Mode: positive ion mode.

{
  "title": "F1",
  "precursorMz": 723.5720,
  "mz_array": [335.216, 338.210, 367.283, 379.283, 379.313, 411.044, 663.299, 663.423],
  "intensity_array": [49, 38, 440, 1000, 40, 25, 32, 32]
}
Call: Formula candidates: C38H79N2O10+ 0.13. RT 3.3 min.

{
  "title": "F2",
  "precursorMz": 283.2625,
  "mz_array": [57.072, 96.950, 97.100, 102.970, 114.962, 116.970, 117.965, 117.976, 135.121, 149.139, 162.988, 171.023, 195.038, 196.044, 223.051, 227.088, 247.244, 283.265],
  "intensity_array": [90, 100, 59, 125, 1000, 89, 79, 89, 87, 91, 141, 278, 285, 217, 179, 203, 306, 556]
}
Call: The ion is C18H35O2+. Some main peaks are unassigned, so the spectrum may be mixed. RT 3.2 min.

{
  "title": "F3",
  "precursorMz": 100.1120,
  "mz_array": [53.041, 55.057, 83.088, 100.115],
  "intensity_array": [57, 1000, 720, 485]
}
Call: Tentative composition C6H14N+. This scan alone may not settle the call. RT 3.2 min.

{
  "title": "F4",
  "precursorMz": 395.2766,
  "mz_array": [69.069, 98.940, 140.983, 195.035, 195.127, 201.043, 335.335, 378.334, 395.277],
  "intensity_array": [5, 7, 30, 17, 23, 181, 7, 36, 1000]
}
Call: The ion is C21H40NaO5+. This ion alone may not settle the call. RT 3.3 min.

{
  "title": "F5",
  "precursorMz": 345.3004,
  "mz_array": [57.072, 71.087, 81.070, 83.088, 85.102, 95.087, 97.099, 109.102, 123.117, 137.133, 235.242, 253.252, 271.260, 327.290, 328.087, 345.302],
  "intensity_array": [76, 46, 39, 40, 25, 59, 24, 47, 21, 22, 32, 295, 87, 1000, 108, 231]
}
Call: A weak lead: MG 17:0, C20H40O4, [M+H]+. (p = 0.62). RT 3.2 min.

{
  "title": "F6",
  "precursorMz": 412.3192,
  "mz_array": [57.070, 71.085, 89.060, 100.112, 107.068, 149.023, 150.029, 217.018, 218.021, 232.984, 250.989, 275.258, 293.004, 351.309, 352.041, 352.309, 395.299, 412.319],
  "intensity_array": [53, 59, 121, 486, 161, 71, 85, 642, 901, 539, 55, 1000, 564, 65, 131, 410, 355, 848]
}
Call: Low-mass fragments fit 100.112 C6H14N+, 89.060 C4H9O2+, 71.085 C5H11+, 57.070 C4H9+. RT 3.2 min.

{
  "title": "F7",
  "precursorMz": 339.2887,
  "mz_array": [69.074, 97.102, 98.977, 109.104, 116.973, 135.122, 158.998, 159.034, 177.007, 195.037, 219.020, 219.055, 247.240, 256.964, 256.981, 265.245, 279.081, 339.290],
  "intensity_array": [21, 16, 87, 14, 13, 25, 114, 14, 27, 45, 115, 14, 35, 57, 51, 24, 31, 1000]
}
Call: Low-mass fragments fit 97.102 C7H13+. RT 2.9 min.

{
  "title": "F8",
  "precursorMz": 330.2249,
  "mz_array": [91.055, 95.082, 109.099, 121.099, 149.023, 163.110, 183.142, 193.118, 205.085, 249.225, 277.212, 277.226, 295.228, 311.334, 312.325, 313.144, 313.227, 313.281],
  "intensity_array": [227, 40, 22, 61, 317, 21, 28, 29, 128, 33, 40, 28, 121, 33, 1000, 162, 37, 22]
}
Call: Tentative composition C17H32NO5+. The call may need more than this one scan. RT 2.8 min.

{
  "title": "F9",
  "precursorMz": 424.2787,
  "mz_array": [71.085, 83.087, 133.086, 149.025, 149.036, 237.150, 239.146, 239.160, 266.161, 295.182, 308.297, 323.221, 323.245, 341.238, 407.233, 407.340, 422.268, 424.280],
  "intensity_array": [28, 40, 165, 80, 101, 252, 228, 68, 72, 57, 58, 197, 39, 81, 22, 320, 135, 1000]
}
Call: Low-mass fragments fit 71.085 C5H11+. RT 3.2 min.

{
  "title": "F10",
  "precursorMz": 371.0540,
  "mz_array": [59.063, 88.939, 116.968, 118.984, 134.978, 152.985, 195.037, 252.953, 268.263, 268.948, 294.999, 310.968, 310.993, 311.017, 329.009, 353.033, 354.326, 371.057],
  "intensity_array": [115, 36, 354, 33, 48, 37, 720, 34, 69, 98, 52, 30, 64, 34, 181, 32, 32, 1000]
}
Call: Likely metal adduct ion. (p = 0.78). RT 3.0 min.

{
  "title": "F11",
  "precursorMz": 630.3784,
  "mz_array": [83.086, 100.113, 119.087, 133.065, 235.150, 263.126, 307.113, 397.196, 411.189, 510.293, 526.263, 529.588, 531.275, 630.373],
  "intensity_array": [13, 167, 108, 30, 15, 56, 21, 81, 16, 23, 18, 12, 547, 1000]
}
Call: Low-mass fragments fit 119.087 C9H11+, 100.113 C6H14N+. RT 3.0 min.

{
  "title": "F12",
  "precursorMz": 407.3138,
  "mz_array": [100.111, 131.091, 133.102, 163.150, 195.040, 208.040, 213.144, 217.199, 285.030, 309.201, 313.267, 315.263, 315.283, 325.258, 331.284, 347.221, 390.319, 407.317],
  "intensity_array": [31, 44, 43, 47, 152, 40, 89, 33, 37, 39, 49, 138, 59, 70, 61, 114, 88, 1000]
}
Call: Low-mass fragments fit 163.150 C12H19+, 133.102 C10H13+. RT 2.9 min.

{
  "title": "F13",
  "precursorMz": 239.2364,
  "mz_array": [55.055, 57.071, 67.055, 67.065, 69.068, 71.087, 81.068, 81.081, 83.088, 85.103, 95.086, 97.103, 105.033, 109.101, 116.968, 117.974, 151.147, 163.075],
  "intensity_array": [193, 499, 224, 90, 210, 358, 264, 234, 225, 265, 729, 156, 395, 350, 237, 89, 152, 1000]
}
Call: Fragment formulas: 109.101 C8H13+, 95.086 C7H11+, 71.087 C5H11+. Likely formula C16H30O ([M+H]+, ion C16H31O+). RT 2.8 min.

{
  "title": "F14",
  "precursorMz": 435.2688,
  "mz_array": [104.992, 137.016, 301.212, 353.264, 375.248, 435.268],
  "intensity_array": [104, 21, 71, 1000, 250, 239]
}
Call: Formula candidates: C20H39N2O8+ 0.31. Neutral losses: C2H4O2 to 375.248. RT 2.8 min.

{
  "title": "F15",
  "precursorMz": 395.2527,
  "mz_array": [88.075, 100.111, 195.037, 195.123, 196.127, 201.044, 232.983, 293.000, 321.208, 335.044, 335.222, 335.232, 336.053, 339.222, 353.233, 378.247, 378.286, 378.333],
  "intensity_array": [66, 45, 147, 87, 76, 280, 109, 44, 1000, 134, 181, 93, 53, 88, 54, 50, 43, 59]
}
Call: Formula candidates: C21H35N2O5+ 0.12. Low-mass fragments fit 88.075 C4H10NO+. RT 3.1 min.

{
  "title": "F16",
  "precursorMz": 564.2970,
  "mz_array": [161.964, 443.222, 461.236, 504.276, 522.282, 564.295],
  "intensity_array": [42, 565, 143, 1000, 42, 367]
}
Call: Formula candidates: C28H47NNaO7S+ 0.28. Neutral losses: C2H4O2 to 504.276. RT 3.0 min.

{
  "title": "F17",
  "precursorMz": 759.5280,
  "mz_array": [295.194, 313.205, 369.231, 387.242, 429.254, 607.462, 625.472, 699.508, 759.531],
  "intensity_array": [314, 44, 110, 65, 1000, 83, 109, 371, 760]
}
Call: Formula candidates: C40H76N2O9P+ 0.10. Neutral losses: C2H4O2 to 699.508. RT 2.8 min.

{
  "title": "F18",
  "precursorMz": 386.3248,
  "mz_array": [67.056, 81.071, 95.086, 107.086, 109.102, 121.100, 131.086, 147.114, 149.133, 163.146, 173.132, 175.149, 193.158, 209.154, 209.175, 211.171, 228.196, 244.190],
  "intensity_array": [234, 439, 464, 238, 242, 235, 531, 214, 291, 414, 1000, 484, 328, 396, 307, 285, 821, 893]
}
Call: Tentative composition C22H44NO4+. This scan alone may not settle the call. (p = 0.76). RT 3.1 min.

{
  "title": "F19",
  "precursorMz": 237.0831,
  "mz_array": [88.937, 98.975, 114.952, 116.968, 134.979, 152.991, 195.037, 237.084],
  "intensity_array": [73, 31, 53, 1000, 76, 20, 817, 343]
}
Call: Reads as calcium adduct ion (CaC8H21O3S+). (p = 0.93). RT 3.2 min.

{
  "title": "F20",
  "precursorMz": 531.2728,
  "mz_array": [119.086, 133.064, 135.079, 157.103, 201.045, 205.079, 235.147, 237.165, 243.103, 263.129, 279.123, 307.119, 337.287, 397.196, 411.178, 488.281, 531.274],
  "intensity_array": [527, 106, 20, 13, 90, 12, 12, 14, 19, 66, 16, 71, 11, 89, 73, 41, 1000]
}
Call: Tentative composition C33H39O6+. This ion alone may not settle the call. (p = 0.76). RT 2.7 min.

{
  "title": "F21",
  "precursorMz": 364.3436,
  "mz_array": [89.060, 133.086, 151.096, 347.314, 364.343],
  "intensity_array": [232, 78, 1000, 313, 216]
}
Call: [M+NH4]+ of C20H42O4; probably 2-[2-(2-tetradecoxyethoxy)ethoxy]ethanol, CCCCCCCCCCCCCCOCCOCCOCCO or a near isomer. Class: Organooxygen compounds. (p = 0.72). RT 2.8 min.
Structure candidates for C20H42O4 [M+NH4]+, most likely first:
  2-[2-(2-tetradecoxyethoxy)ethoxy]ethanol, CCCCCCCCCCCCCCOCCOCCOCCO, p=72%
  none of these, p=28%

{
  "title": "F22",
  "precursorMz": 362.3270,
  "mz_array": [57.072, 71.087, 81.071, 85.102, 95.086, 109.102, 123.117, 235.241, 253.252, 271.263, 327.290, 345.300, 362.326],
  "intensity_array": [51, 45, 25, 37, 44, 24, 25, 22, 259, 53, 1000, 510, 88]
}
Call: Fragments: 345.300 C20H41O4+, 327.290 C20H39O3+. Probably MG 17:0, C20H40O4, as [M+NH4]+. (p = 0.83). RT 3.2 min.

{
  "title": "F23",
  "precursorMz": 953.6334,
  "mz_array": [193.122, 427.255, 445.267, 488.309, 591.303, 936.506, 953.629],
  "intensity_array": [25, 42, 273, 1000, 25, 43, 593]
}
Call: Probably LPE O-18:1, C23H48NO6P, as [2M+Na]+. This ion alone may not settle the call. (p = 0.89). RT 3.0 min.

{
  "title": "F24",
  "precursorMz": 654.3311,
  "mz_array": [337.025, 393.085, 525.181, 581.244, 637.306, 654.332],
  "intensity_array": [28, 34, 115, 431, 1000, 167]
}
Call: Assigned ions: 637.306 C33H51O8P2+, 581.244 C29H43O8P2+, 525.181 C25H35O8P2+. Tentative composition C33H54NO8P2+. (p = 0.51). RT 2.8 min.
Structure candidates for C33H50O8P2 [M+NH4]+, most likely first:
  CC(C)(C)c1ccc(OP2(=O)OCC3(CO2)COP(=O)(Oc2ccc(C(C)(C)C)cc2C(C)(C)C)OC3)c(C(C)(C)C)c1, p=38%
  none of these, p=62%

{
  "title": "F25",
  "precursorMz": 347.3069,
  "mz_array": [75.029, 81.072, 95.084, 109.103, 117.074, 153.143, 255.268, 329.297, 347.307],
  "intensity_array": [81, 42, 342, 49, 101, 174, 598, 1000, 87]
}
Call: Tentative composition C20H41O4+. What was isolated is the M+2 isotope of that ion. RT 3.3 min.

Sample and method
Organism or sample type: Mus musculus
Method: QTOF positive mode
Treatment: control diet
Time: 36 weeks of age
Strain: BKS (C57BLKS/J)
Material: sciatic nerve
Genotype: db/+ heterozygote
Data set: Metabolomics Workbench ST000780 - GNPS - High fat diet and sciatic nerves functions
